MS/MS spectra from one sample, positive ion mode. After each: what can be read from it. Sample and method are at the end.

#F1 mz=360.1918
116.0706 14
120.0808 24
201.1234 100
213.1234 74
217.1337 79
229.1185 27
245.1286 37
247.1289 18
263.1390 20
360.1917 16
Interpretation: Likely Phe-Pro-Pro, NC(Cc1ccccc1)C(=O)N1CCCC1C(=O)N1CCCC1C(=O)O or a close isomer (C19H25N3O4, [M+H]+). Estimated probability 0.74. RT = 152 s.
Candidates for C19H25N3O4 [M+H]+, with the chance of each: 74% Phe-Pro-Pro, NC(Cc1ccccc1)C(=O)N1CCCC1C(=O)N1CCCC1C(=O)O; 6% Pro-Phe-Pro, O=C(NC(Cc1ccccc1)C(=O)N1CCCC1C(=O)O)C1CCCN1; 20% not listed
Peak formulas, by exact mass: m/z 360.1917 C19H26N3O4+ (precursor); m/z 263.1390 C14H19N2O3+ loss of C5H7NO; m/z 245.1286 C14H17N2O2+; m/z 229.1185 C10H17N2O4+; m/z 217.1337 C13H17N2O+; m/z 213.1234 C10H17N2O3+; m/z 201.1234 C9H17N2O3+; m/z 120.0808 C8H10N+; m/z 116.0706 C5H10NO2+

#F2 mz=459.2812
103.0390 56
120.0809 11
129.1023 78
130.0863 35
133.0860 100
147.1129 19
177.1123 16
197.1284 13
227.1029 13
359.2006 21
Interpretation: By mass alone: 147.1129 C6H15N2O2+, 133.0860 C6H13O3+, 130.0863 C6H12NO2+, 120.0809 C8H10N+, 103.0390 C4H7O3+. Often a marker: 133.0860 (polyethylene glycol unit); isomers are possible. Formula candidates: C21H39N4O7+, score 0.21. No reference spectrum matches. RT = 154 s

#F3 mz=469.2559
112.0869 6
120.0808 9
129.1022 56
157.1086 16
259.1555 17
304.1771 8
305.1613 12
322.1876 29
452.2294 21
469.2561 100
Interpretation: Tentatively Arg-Phe-Phe, NC(N)=NCCCC(N)C(=O)NC(Cc1ccccc1)C(=O)NC(Cc1ccccc1)C(=O)O or a related isomer (C24H32N6O4, [M+H]+). Likely class: Polypeptides. Estimated probability 0.52. RT = 155 s.
Candidates for C24H32N6O4 [M+H]+, with the chance of each: 39% Arg-Phe-Phe, NC(N)=NCCCC(N)C(=O)NC(Cc1ccccc1)C(=O)NC(Cc1ccccc1)C(=O)O; 5% Phe-Arg-Phe, NC(N)=NCCCC(NC(=O)C(N)Cc1ccccc1)C(=O)NC(Cc1ccccc1)C(=O)O; 56% not listed
Peak formulas, by exact mass: m/z 469.2561 C24H33N6O4+ (precursor); m/z 452.2294 C24H30N5O4+ loss of NH3; m/z 322.1876 C15H24N5O3+; m/z 305.1613 C15H21N4O3+; m/z 304.1771 C15H22N5O2+; m/z 259.1555 C14H19N4O+; m/z 157.1086 C6H13N4O+; m/z 120.0808 C8H10N+; m/z 112.0869 C5H10N3+

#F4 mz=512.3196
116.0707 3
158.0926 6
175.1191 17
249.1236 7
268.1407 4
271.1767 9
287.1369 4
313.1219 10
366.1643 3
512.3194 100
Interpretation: Ion C23H42N7O6+, likely [M+H]+ of C23H41N7O6; structure open. Estimated probability 0.77. RT = 156 s.
Peak formulas, by exact mass: m/z 512.3194 C23H42N7O6+ (precursor); m/z 366.1643 C15H22N6O5+•; m/z 287.1369 C13H21NO6+•; m/z 271.1767 C12H23N4O3+; m/z 268.1407 C11H18N5O3+; m/z 249.1236 C13H17N2O3+; m/z 175.1191 C6H15N4O2+; m/z 158.0926 C6H12N3O2+; m/z 116.0707 C5H10NO2+

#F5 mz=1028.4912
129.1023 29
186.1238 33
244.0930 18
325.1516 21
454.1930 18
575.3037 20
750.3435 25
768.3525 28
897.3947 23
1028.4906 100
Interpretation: No formula scored well. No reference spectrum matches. RT = 157 s

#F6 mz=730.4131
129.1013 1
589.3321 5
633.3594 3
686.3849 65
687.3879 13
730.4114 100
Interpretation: Likely CC(C)C(NC(=O)C(NC(=O)C1CCCN1C(=O)C(N)C(C)O)C(C)C)C(=O)NC(C(=O)N1CCCC1C(=O)N1CCCC1C(=O)O)C(C)C or a close isomer (C34H57N7O9, [M+Na]+). Likely class: Polypeptides. This ion alone may not settle the call. Estimated probability 0.73. RT = 158 s.
Peak formulas, by exact mass: m/z 730.4114 C34H57N7NaO9+ (precursor); m/z 686.3849 C32H53N7NaO8+ loss of C2H4O; m/z 589.3321 C27H46N6NaO7+

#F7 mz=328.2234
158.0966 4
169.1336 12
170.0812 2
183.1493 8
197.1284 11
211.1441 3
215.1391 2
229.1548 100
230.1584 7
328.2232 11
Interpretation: Ion C16H30N3O4+, likely [M+H]+ of C16H29N3O4; structure open. Likely class: Carboxylic acids and derivatives. Estimated probability 1.00. RT = 159 s.
Candidates for C16H29N3O4 [M+H]+, with the chance of each: 19% Diprotin B, CC(C)CC(NC(=O)C1CCCN1C(=O)C(N)C(C)C)C(=O)O; 9% CCC(C)C(NC(=O)C1CCCN1C(=O)C(N)C(C)C)C(=O)O; 72% not listed
Peak formulas, by exact mass: m/z 328.2232 C16H30N3O4+ (precursor); m/z 229.1548 C11H21N2O3+ loss of C5H9NO; m/z 197.1284 C10H17N2O2+; m/z 183.1493 C10H19N2O+; m/z 169.1336 C9H17N2O+

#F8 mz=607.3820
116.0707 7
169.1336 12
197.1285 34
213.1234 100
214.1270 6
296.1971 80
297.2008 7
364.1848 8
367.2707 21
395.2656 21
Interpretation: Tentatively CC(C)C(NC(=O)C1CCCN1)C(=O)NC(C(=O)NC(C(=O)N1CCCC1C(=O)N1CCCC1C(=O)O)C(C)C)C(C)C or a related isomer (C30H50N6O7, [M+H]+). Estimated probability 0.65. RT = 159 s.
Candidates for C30H50N6O7 [M+H]+, with the chance of each: 65% CC(C)C(NC(=O)C1CCCN1)C(=O)NC(C(=O)NC(C(=O)N1CCCC1C(=O)N1CCCC1C(=O)O)C(C)C)C(C)C; 4% CC(C)C(N)C(=O)N1CCCC1C(=O)NC(C(=O)NC(C(=O)N1CCCC1C(=O)N1CCCC1C(=O)O)C(C)C)C(C)C (in silico); 31% not listed
Peak formulas, by exact mass: m/z 395.2656 C20H35N4O4+; m/z 296.1971 C15H26N3O3+; m/z 213.1234 C10H17N2O3+; m/z 197.1285 C10H17N2O2+; m/z 169.1336 C9H17N2O+; m/z 116.0707 C5H10NO2+

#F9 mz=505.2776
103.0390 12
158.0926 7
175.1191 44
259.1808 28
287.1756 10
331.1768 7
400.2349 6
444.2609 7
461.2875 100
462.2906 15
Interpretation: Ion C24H37N6O6+, likely [M+H]+ of C24H36N6O6; structure open. Estimated probability 0.87. RT = 162 s.
Peak formulas, by exact mass: m/z 461.2875 C23H37N6O4+ loss of CO2; m/z 444.2609 C23H34N5O4+ loss of CH3NO2; m/z 400.2349 C21H30N5O3+; m/z 331.1768 C17H23N4O3+; m/z 287.1756 C17H23N2O2+; m/z 259.1808 C16H23N2O+; m/z 175.1191 C6H15N4O2+; m/z 158.0926 C6H12N3O2+; m/z 103.0390 C4H7O3+

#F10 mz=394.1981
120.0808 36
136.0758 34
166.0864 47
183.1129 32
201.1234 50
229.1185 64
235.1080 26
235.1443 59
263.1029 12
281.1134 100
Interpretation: Tentatively Leu-Asp-Phe, CC(C)CC(N)C(=O)NC(CC(=O)O)C(=O)NC(Cc1ccccc1)C(=O)O or a related isomer (C19H27N3O6, [M+H]+). Estimated probability 0.50. RT = 163 s.
Peak formulas, by exact mass: m/z 281.1134 C13H17N2O5+; m/z 263.1029 C13H15N2O4+; m/z 235.1443 C13H19N2O2+; m/z 235.1080 C12H15N2O3+; m/z 229.1185 C10H17N2O4+; m/z 201.1234 C9H17N2O3+; m/z 183.1129 C9H15N2O2+; m/z 166.0864 C9H12NO2+; m/z 136.0758 C8H10NO+; m/z 120.0808 C8H10N+

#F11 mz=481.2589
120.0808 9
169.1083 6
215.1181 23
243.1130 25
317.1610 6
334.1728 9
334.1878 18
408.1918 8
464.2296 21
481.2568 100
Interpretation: Tentative composition C25H33N6O4+. Estimated probability 0.76. RT = 166 s.
Peak formulas, by exact mass: m/z 481.2568 C25H33N6O4+ (precursor); m/z 464.2296 C25H30N5O4+ loss of NH3; m/z 408.1918 C23H26N3O4+ loss of C2H7N3; m/z 334.1878 C16H24N5O3+; m/z 317.1610 C16H21N4O3+; m/z 243.1130 C14H15N2O2+; m/z 215.1181 C13H15N2O+; m/z 169.1083 C7H13N4O+; m/z 120.0808 C8H10N+

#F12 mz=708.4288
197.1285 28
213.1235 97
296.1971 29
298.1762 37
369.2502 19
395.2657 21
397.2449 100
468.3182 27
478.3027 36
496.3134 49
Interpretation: Likely CC(C)C(NC(=O)C(NC(=O)C1CCCN1C(=O)C(N)C(C)O)C(C)C)C(=O)NC(C(=O)N1CCCC1C(=O)N1CCCC1C(=O)O)C(C)C or a close isomer (C34H57N7O9, [M+H]+). Likely class: Polypeptides. Estimated probability 0.80. RT = 169 s.
Candidates for C34H57N7O9 [M+H]+, with the chance of each: 80% CC(C)C(NC(=O)C(NC(=O)C1CCCN1C(=O)C(N)C(C)O)C(C)C)C(=O)NC(C(=O)N1CCCC1C(=O)N1CCCC1C(=O)O)C(C)C; 20% not listed
Peak formulas, by exact mass: m/z 496.3134 C24H42N5O6+; m/z 369.2502 C18H33N4O4+; m/z 298.1762 C14H24N3O4+; m/z 296.1971 C15H26N3O3+; m/z 213.1235 C10H17N2O3+; m/z 197.1285 C10H17N2O2+

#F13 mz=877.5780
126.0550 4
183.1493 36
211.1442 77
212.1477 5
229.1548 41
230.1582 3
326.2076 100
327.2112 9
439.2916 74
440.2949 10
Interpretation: Tentative composition C44H77N8O10+. Estimated probability 0.87. RT = 169 s.
Peak formulas, by exact mass: m/z 326.2076 C16H28N3O4+; m/z 229.1548 C11H21N2O3+; m/z 211.1442 C11H19N2O2+; m/z 183.1493 C10H19N2O+

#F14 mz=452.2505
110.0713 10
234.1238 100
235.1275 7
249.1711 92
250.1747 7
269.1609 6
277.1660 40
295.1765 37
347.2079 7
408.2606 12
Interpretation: Tentative composition C21H34N5O6+. Estimated probability 0.60. RT = 170 s.
Peak formulas, by exact mass: m/z 408.2606 C20H34N5O4+ loss of CO2; m/z 347.2079 C18H27N4O3+; m/z 295.1765 C14H23N4O3+; m/z 277.1660 C14H21N4O2+; m/z 269.1609 C12H21N4O3+; m/z 249.1711 C13H21N4O+; m/z 234.1238 C12H16N3O2+; m/z 110.0713 C5H8N3+

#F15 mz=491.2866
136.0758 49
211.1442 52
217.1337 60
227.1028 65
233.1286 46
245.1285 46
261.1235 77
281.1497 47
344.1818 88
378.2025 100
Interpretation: Ion C25H39N4O6+, likely [M+H]+ of C25H38N4O6; structure open. Estimated probability 0.82. RT = 172 s.
Peak formulas, by exact mass: m/z 378.2025 C19H28N3O5+; m/z 344.1818 C15H26N3O6+; m/z 281.1497 C14H21N2O4+; m/z 261.1235 C14H17N2O3+; m/z 245.1285 C14H17N2O2+; m/z 233.1286 C13H17N2O2+; m/z 227.1028 C10H15N2O4+; m/z 217.1337 C13H17N2O+; m/z 211.1442 C11H19N2O2+; m/z 136.0758 C8H10NO+

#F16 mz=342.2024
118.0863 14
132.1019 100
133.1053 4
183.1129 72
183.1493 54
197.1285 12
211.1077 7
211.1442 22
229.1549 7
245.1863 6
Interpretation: Ion C16H28N3O5+, likely [M+H]+ of C16H27N3O5; structure open. Estimated probability 0.80. RT = 172 s.
Peak formulas, by exact mass: m/z 245.1863 C12H25N2O3+ loss of C4H3NO2; m/z 229.1549 C11H21N2O3+; m/z 211.1442 C11H19N2O2+; m/z 211.1077 C10H15N2O3+; m/z 197.1285 C10H17N2O2+; m/z 183.1493 C10H19N2O+; m/z 183.1129 C9H15N2O2+; m/z 132.1019 C6H14NO2+; m/z 118.0863 C5H12NO2+

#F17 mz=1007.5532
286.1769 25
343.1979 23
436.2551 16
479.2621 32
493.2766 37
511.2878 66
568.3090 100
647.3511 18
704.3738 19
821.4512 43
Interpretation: No formula scored well. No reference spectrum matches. RT = 173 s

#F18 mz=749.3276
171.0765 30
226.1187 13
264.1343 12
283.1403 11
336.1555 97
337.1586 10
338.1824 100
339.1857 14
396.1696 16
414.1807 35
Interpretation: By mass alone: 171.0765 C7H11N2O3+. No formula scored well. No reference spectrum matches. RT = 174 s

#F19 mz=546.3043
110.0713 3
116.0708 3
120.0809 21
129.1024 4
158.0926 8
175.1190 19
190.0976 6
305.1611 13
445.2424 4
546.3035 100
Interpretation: Formula candidates: C23H41FN7O7+, score 0.70. If right, neutral C23H40FN7O7, [M+H]+. Under C23H41FN7O7+: fragments: 445.2424 C18H33N6O7+, 190.0976 C10H12N3O+, 175.1190 C6H15N4O2+, 158.0926 C6H12N3O2+, 120.0809 C8H10N+, 116.0708 C5H10NO2+, 110.0713 C5H8N3+. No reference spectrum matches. RT = 178 s

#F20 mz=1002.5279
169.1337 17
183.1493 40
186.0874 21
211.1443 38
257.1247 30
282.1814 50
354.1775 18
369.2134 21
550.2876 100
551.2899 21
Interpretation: By mass alone: 169.1337 C9H17N2O+. No formula scored well. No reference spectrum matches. RT = 179 s

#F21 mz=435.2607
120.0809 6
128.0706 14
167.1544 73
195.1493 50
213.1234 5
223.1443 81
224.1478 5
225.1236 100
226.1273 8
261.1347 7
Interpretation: Ion C22H35N4O5+, likely [M+H]+ of C22H34N4O5; structure open. Estimated probability 0.81. RT = 181 s.
Peak formulas, by exact mass: m/z 261.1347 C13H17N4O2+; m/z 225.1236 C11H17N2O3+; m/z 223.1443 C12H19N2O2+; m/z 213.1234 C10H17N2O3+; m/z 195.1493 C11H19N2O+; m/z 167.1544 C10H19N2+; m/z 128.0706 C6H10NO2+; m/z 120.0809 C8H10N+

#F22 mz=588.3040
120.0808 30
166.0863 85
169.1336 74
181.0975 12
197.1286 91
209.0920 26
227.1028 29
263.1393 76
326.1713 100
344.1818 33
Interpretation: Likely CC(C)C(NC(=O)C1CCCN1)C(=O)NC(CCC(=O)O)C(=O)N1CCCC1C(=O)NC(Cc1ccccc1)C(=O)O or a close isomer (C29H41N5O8, [M+H]+). Likely class: Polypeptides. Estimated probability 0.78. RT = 185 s.
Candidates for C29H41N5O8 [M+H]+, with the chance of each: 78% CC(C)C(NC(=O)C1CCCN1)C(=O)NC(CCC(=O)O)C(=O)N1CCCC1C(=O)NC(Cc1ccccc1)C(=O)O; 22% not listed
Peak formulas, by exact mass: m/z 344.1818 C15H26N3O6+; m/z 326.1713 C15H24N3O5+; m/z 263.1393 C14H19N2O3+; m/z 227.1028 C10H15N2O4+; m/z 209.0920 C10H13N2O3+; m/z 197.1286 C10H17N2O2+; m/z 181.0975 C9H13N2O2+; m/z 169.1336 C9H17N2O+; m/z 166.0863 C9H12NO2+; m/z 120.0808 C8H10N+

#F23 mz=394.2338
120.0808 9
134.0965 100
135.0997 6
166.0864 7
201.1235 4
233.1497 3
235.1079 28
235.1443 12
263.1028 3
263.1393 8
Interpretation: Ion C20H32N3O5+, likely [M+H]+ of C20H31N3O5; structure open. Estimated probability 0.71. RT = 191 s.
Peak formulas, by exact mass: m/z 263.1393 C14H19N2O3+; m/z 235.1443 C13H19N2O2+; m/z 235.1079 C12H15N2O3+; m/z 166.0864 C9H12NO2+; m/z 134.0965 C9H12N+; m/z 120.0808 C8H10N+

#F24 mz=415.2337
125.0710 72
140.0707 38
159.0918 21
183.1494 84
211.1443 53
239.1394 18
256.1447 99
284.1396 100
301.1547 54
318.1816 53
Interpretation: Tentatively CCC(C)C(NC(=O)C(Cc1c[nH]c2ccccc12)NC(=O)C1CCCN1)C(=O)O or a related isomer (C22H30N4O4, [M+H]+). Likely class: Carboxylic acids and derivatives. Estimated probability 0.51. RT = 194 s.
Peak formulas, by exact mass: m/z 318.1816 C17H24N3O3+ loss of C5H7NO; m/z 301.1547 C17H21N2O3+; m/z 284.1396 C16H18N3O2+; m/z 256.1447 C15H18N3O+; m/z 239.1394 C12H19N2O3+; m/z 211.1443 C11H19N2O2+; m/z 183.1494 C10H19N2O+; m/z 159.0918 C10H11N2+; m/z 140.0707 C7H10NO2+; m/z 125.0710 C6H9N2O+

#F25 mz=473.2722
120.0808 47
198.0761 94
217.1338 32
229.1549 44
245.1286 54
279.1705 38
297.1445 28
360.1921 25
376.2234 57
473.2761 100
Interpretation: By mass alone: 120.0808 C8H10N+. Often a marker: 120.0808 (phenylalanine immonium); isomers are possible. No formula scored well. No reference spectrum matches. RT = 197 s

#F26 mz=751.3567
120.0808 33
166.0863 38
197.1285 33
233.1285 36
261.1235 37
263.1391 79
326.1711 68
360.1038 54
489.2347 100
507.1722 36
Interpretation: By mass alone: 120.0808 C8H10N+. Often a marker: 120.0808 (phenylalanine immonium); isomers are possible. No formula scored well. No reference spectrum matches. RT = 199 s

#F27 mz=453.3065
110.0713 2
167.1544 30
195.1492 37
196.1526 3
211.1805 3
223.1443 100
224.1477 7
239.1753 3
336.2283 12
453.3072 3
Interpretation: Ion C23H41N4O5+, likely [M+H]+ of C23H40N4O5; structure open. Estimated probability 0.73. RT = 199 s.
Peak formulas, by exact mass: m/z 453.3072 C23H41N4O5+ (precursor); m/z 336.2283 C18H30N3O3+; m/z 223.1443 C12H19N2O2+; m/z 195.1492 C11H19N2O+; m/z 167.1544 C10H19N2+

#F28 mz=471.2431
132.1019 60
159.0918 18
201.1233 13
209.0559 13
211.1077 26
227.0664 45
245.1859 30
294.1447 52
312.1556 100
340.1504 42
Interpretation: Tentative composition C21H35N4O8+. Estimated probability 0.58. RT = 199 s.
Peak formulas, by exact mass: m/z 340.1504 C15H22N3O6+; m/z 312.1556 C14H22N3O5+; m/z 294.1447 C14H20N3O4+; m/z 245.1859 C12H25N2O3+; m/z 227.0664 C9H11N2O5+; m/z 211.1077 C10H15N2O3+; m/z 209.0559 C9H9N2O4+; m/z 201.1233 C9H17N2O3+; m/z 159.0918 C10H11N2+; m/z 132.1019 C6H14NO2+

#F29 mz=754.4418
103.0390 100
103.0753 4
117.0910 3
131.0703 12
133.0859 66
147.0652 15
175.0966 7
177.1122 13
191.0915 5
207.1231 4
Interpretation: Ion C32H68NO18+, likely [M+NH4]+ of C32H64O18; structure open. Estimated probability 0.87. RT = 200 s.
Peak formulas, by exact mass: m/z 191.0915 C8H15O5+; m/z 177.1122 C8H17O4+; m/z 175.0966 C8H15O4+; m/z 147.0652 C6H11O4+; m/z 133.0859 C6H13O3+; m/z 131.0703 C6H11O3+; m/z 103.0390 C4H7O3+

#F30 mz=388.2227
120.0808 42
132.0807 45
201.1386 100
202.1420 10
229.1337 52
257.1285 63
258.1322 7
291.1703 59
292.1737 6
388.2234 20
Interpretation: Ion C21H30N3O4+, likely [M+H]+ of C21H29N3O4; structure open. Likely class: Carboxylic acids and derivatives. Estimated probability 0.87. RT = 201 s.
Peak formulas, by exact mass: m/z 388.2234 C21H30N3O4+ (precursor); m/z 291.1703 C16H23N2O3+ loss of C5H7NO; m/z 257.1285 C15H17N2O2+; m/z 229.1337 C14H17N2O+; m/z 201.1386 C13H17N2+; m/z 132.0807 C9H10N+; m/z 120.0808 C8H10N+

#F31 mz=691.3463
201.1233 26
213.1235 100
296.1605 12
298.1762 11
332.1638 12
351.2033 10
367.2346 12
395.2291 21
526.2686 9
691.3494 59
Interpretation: Tentative composition C33H51N6O8S+. Estimated probability 0.70. RT = 204 s.
Peak formulas, by exact mass: m/z 691.3494 C33H51N6O8S+ (precursor); m/z 395.2291 C19H31N4O5+; m/z 367.2346 C18H31N4O4+; m/z 351.2033 C17H27N4O4+; m/z 298.1762 C14H24N3O4+; m/z 296.1605 C14H22N3O4+; m/z 213.1235 C10H17N2O3+; m/z 201.1233 C9H17N2O3+

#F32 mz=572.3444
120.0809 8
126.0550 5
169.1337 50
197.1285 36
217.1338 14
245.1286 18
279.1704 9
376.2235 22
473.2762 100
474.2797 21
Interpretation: Tentatively CC(C)CC(NC(=O)C(Cc1ccccc1)NC(=O)C1CCCN1C(=O)C1CCCN1C(=O)C(N)C(C)C)C(=O)O or a related isomer (C30H45N5O6, [M+H]+). Estimated probability 0.58. RT = 219 s.
Candidates for C30H45N5O6 [M+H]+, with the chance of each: 58% CC(C)CC(NC(=O)C(Cc1ccccc1)NC(=O)C1CCCN1C(=O)C1CCCN1C(=O)C(N)C(C)C)C(=O)O; 42% not listed
Peak formulas, by exact mass: m/z 473.2762 C25H37N4O5+ loss of C5H9NO; m/z 376.2235 C20H30N3O4+; m/z 279.1704 C15H23N2O3+; m/z 245.1286 C14H17N2O2+; m/z 217.1338 C13H17N2O+; m/z 197.1285 C10H17N2O2+; m/z 169.1337 C9H17N2O+; m/z 126.0550 C6H8NO2+; m/z 120.0809 C8H10N+

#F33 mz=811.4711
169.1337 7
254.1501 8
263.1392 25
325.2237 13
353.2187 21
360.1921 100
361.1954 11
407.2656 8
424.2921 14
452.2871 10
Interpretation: Tentative composition C41H63N8O9+. Estimated probability 0.76. RT = 223 s.
Peak formulas, by exact mass: m/z 263.1392 C14H19N2O3+; m/z 254.1501 C12H20N3O3+; m/z 169.1337 C9H17N2O+

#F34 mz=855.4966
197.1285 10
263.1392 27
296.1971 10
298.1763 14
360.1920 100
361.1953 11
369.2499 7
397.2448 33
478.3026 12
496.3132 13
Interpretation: Tentatively CC(C)C(NC(=O)C(NC(=O)C1CCCN1C(=O)C(N)C(C)O)C(C)C)C(=O)NC(C(=O)N1CCCC1C(=O)N1CCCC1C(=O)NC(Cc1ccccc1)C(=O)O)C(C)C or a related isomer (C43H66N8O10, [M+H]+). Likely class: Polypeptides. Estimated probability 0.63. RT = 225 s.
Candidates for C43H66N8O10 [M+H]+, with the chance of each: 63% CC(C)C(NC(=O)C(NC(=O)C1CCCN1C(=O)C(N)C(C)O)C(C)C)C(=O)NC(C(=O)N1CCCC1C(=O)N1CCCC1C(=O)NC(Cc1ccccc1)C(=O)O)C(C)C; 37% not listed
Peak formulas, by exact mass: m/z 360.1920 C19H26N3O4+; m/z 298.1763 C14H24N3O4+; m/z 296.1971 C15H26N3O3+; m/z 263.1392 C14H19N2O3+; m/z 197.1285 C10H17N2O2+

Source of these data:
Organism or sample type: Variovorax sp. PDC80
MS platform: Q Exactive
Study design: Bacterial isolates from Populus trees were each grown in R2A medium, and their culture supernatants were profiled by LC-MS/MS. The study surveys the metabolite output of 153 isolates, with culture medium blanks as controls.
Strain: Variovorax sp. PDC80
Method: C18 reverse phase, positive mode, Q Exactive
Material: culture supernatant
Medium: R2A
Extract: methanol-water (1:1)
Project: Populus trees 153 microbial isolates
MassIVE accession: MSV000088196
